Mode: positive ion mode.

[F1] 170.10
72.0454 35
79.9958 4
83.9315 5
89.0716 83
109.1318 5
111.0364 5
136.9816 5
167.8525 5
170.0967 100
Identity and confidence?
Low-mass fragments fit 89.0716 C3H9N2O+. No formula scored well. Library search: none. It comes off at 35.7 min.

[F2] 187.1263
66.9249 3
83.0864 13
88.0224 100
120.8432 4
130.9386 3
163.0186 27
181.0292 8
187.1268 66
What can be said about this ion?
Low-mass fragments fit 83.0864 C6H11+. No formula scored well. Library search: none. It comes off at 35.3 min.

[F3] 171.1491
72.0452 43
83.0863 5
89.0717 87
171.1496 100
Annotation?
Low-mass fragments fit 89.0717 C3H9N2O+, 83.0863 C6H11+, 72.0452 C3H6NO+. No formula scored well. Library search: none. It comes off at 35.5 min.

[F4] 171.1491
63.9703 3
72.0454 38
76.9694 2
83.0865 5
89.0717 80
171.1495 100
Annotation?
Low-mass fragments fit 89.0717 C3H9N2O+, 83.0865 C6H11+, 72.0454 C3H6NO+. No formula scored well. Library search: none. It comes off at 35.7 min.

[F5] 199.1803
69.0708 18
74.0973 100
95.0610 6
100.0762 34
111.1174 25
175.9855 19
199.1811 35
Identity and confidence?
Low-mass fragments fit 111.1174 C8H15+, 74.0973 C4H12N+, 69.0708 C5H9+. No formula scored well. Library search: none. It comes off at 35.4 min.

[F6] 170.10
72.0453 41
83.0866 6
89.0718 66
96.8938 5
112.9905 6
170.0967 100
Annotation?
Low-mass fragments fit 83.0866 C6H11+. No formula scored well. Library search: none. It comes off at 35.9 min.

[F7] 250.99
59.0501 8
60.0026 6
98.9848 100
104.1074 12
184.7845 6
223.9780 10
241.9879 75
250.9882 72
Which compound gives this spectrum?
Likely inorganic or metal-containing ion. It comes off at 35.9 min.

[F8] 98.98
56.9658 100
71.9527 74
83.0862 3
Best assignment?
Likely inorganic or metal-containing ion. A better scan would help confirm this. It comes off at 36.0 min.

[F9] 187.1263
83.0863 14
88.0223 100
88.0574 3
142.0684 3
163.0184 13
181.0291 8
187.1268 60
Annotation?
Low-mass fragments fit 83.0863 C6H11+. No formula scored well. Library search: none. It comes off at 35.8 min.

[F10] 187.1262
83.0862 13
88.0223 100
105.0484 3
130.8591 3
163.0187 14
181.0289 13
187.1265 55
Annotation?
Low-mass fragments fit 83.0862 C6H11+. No formula scored well. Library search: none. It comes off at 35.4 min.

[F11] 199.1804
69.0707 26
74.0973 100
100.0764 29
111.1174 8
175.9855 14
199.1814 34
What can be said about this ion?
Low-mass fragments fit 111.1174 C8H15+, 74.0973 C4H12N+, 69.0707 C5H9+. No formula scored well. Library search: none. It comes off at 35.9 min.

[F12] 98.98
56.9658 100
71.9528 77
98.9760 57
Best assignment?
Likely inorganic or metal-containing ion. It comes off at 35.4 min.

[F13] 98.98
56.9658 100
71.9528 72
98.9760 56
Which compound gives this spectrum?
Likely inorganic or metal-containing ion. A better scan would help confirm this. It comes off at 35.6 min.

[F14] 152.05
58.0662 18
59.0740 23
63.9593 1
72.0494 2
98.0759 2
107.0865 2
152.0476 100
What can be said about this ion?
Low-mass fragments fit 58.0662 C3H8N+. No formula scored well. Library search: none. It comes off at 35.9 min.

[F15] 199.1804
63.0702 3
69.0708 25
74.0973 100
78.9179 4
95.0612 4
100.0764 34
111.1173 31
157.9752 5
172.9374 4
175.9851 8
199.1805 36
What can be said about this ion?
Low-mass fragments fit 111.1173 C8H15+, 74.0973 C4H12N+, 69.0708 C5H9+. No formula scored well. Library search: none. It comes off at 35.8 min.

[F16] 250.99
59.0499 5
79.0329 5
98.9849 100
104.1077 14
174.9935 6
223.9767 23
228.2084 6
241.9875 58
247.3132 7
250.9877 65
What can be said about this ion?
Likely inorganic or metal-containing ion. It comes off at 35.4 min.

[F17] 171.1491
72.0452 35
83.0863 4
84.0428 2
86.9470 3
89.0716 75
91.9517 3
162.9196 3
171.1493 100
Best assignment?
Low-mass fragments fit 89.0716 C3H9N2O+, 83.0863 C6H11+, 72.0452 C3H6NO+. No formula scored well. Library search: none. It comes off at 35.8 min.

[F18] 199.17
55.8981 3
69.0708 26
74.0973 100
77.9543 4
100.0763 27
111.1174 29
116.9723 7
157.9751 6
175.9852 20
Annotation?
Low-mass fragments fit 111.1174 C8H15+, 69.0708 C5H9+. No formula scored well. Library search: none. It comes off at 35.3 min.

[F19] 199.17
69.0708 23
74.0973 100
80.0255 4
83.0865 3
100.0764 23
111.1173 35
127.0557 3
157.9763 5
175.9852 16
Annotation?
Low-mass fragments fit 111.1173 C8H15+, 69.0708 C5H9+. No formula scored well. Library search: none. It comes off at 35.8 min.

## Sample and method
Sample origin: Mesorhizobium_sp
Instrument: Q Exactive
Preparation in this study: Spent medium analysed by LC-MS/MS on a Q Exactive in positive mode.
Method: Q Exactive, positive mode, LC-MS/MS
Material: spent medium
Strain: URHA0056
Treatment: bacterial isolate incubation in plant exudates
Project: Avena isolates exudates uptake
